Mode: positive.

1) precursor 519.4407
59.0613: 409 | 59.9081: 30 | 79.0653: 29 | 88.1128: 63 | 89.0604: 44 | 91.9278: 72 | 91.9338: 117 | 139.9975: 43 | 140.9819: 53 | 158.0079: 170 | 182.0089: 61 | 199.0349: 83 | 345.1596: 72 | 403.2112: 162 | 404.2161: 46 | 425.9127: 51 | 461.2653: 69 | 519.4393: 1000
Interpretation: Best ion formula, uncertain: C31H60NaO4+. Another ion of the same compound would help confirm this. Elutes at 336 s.

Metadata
Sample origin: Homo sapiens
Instrument: Q-Exactive
Preparation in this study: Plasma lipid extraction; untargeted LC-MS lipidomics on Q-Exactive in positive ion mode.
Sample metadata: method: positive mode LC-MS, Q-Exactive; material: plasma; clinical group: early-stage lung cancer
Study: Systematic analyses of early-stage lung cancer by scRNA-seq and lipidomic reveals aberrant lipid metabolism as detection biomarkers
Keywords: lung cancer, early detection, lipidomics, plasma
